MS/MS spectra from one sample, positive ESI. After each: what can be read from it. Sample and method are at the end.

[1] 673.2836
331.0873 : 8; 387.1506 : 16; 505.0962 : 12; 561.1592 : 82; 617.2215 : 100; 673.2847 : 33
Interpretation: Neutral losses: C4H8 to 617.2215. Tentative formulas, best first: C35H45O13+ 0.26. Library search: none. Observed at 385 s.

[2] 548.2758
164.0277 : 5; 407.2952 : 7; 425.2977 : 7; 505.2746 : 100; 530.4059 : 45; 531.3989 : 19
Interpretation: A weak lead: LPE 22:6, C27H44NO7P, [M+Na]+. A better scan would help confirm this. Observed at 390 s.
Peak formulas, by exact mass: m/z 505.2746 C26H43NaO6P+ (HNCO lost)

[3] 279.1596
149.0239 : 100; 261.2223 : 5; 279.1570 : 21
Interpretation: [M+H]+ of C16H22O4; a weak lead is Dibutyl phthalate, CCCCOC(=O)c1ccccc1C(=O)OCCCC or something close to it. Likely class: Benzene and substituted derivatives. Observed at 393 s.
Possible structures for C16H22O4 [M+H]+ (probability): Dibutyl phthalate, CCCCOC(=O)c1ccccc1C(=O)OCCCC 50%; Diisobutyl phthalate, CC(C)COC(=O)c1ccccc1C(=O)OCC(C)C 7%; MEHP, CCCCC(CC)COC(=O)c1ccccc1C(=O)O 5%; not listed 38%
Peak formulas, by exact mass: m/z 149.0239 C8H5O3+; m/z 279.1570 C16H23O4+ precursor

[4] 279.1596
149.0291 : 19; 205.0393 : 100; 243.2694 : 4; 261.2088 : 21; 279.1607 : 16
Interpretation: Composition C16H23O4+; not identified further. A better scan would help confirm this. Some main peaks are unassigned, so the spectrum may be mixed. Observed at 393 s.

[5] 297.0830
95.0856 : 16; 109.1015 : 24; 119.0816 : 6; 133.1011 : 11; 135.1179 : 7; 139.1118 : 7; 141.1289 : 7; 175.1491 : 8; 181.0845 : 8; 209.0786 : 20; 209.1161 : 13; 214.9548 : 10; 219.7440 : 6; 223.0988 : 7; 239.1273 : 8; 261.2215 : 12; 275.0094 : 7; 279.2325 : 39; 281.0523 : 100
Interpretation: Reads as siloxane background ion. Observed at 396 s.

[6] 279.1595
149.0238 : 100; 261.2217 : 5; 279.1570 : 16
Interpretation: [M+H]+ of C16H22O4; a weak lead is Dibutyl phthalate, CCCCOC(=O)c1ccccc1C(=O)OCCCC or something close to it. Likely class: Benzene and substituted derivatives. Observed at 400 s.
Possible structures for C16H22O4 [M+H]+ (probability): Dibutyl phthalate, CCCCOC(=O)c1ccccc1C(=O)OCCCC 51%; Diisobutyl phthalate, CC(C)COC(=O)c1ccccc1C(=O)OCC(C)C 7%; MEHP, CCCCC(CC)COC(=O)c1ccccc1C(=O)O 5%; not listed 37%
Peak formulas, by exact mass: m/z 149.0238 C8H5O3+; m/z 279.1570 C16H23O4+ precursor

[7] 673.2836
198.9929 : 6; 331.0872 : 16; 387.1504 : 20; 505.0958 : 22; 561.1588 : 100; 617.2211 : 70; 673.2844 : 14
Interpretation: Neutral losses: C4H8 to 617.2211. Tentative formulas, best first: C35H45O13+ 0.31. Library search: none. Observed at 404 s.

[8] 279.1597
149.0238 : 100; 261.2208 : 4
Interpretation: [M+H]+ of C16H22O4; a weak lead is Dibutyl phthalate, CCCCOC(=O)c1ccccc1C(=O)OCCCC or something close to it. Likely class: Benzene and substituted derivatives. Observed at 411 s.
Possible structures for C16H22O4 [M+H]+ (probability): Dibutyl phthalate, CCCCOC(=O)c1ccccc1C(=O)OCCCC 50%; Diisobutyl phthalate, CC(C)COC(=O)c1ccccc1C(=O)OCC(C)C 7%; MEHP, CCCCC(CC)COC(=O)c1ccccc1C(=O)O 5%; not listed 38%
Peak formulas, by exact mass: m/z 149.0238 C8H5O3+

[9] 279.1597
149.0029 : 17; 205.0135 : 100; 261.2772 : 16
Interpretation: Composition C16H23O4+; not identified further. A better scan would help confirm this. Some main peaks are unassigned, so the spectrum may be mixed. Observed at 412 s.

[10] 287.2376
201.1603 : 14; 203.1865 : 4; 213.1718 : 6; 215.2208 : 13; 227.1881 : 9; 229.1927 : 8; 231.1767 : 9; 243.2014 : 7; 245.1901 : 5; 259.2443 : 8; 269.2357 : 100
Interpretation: Best ion formula, uncertain: C20H31O+. Another ion of the same compound would help confirm this. Some main peaks are unassigned, so the spectrum may be mixed. Observed at 413 s.

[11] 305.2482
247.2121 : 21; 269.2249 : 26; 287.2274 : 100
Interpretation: Composition C20H33O2+; not identified further. A better scan would help confirm this. Some main peaks are unassigned, so the spectrum may be mixed. Observed at 420 s.

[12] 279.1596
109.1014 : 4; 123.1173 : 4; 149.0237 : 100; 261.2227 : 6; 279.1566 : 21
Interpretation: [M+H]+ of C16H22O4; a weak lead is Dibutyl phthalate, CCCCOC(=O)c1ccccc1C(=O)OCCCC or something close to it. Likely class: Benzene and substituted derivatives. Observed at 420 s.
Possible structures for C16H22O4 [M+H]+ (probability): Dibutyl phthalate, CCCCOC(=O)c1ccccc1C(=O)OCCCC 51%; Diisobutyl phthalate, CC(C)COC(=O)c1ccccc1C(=O)OCC(C)C 7%; MEHP, CCCCC(CC)COC(=O)c1ccccc1C(=O)O 5%; not listed 37%
Peak formulas, by exact mass: m/z 109.1014 C8H13+; m/z 123.1173 C9H15+; m/z 149.0237 C8H5O3+; m/z 279.1566 C16H23O4+ precursor

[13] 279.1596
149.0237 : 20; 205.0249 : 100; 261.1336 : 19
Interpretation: Composition C16H23O4+; not identified further. A better scan would help confirm this. Some main peaks are unassigned, so the spectrum may be mixed. Observed at 421 s.

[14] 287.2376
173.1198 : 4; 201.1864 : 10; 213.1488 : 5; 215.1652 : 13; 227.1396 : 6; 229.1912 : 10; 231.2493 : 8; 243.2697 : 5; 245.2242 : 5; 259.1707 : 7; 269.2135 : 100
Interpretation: Best ion formula, uncertain: C20H31O+. Another ion of the same compound would help confirm this. Some main peaks are unassigned, so the spectrum may be mixed. Observed at 423 s.

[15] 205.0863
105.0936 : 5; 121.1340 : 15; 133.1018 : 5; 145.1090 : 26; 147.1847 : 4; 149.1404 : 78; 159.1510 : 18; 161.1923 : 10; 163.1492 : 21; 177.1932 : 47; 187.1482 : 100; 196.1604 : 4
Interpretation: Best ion formula, uncertain: C12H13O3+. A better scan would help confirm this. Some main peaks are unassigned, so the spectrum may be mixed. Observed at 427 s.

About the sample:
Sample origin: Homo sapiens
Acquired on: LTQ Velos ETD
Run details: clinical group: reference population (no known metabolic disease); method: lipidomics LC-MS/MS positive mode; material: cerebrospinal fluid
Dataset: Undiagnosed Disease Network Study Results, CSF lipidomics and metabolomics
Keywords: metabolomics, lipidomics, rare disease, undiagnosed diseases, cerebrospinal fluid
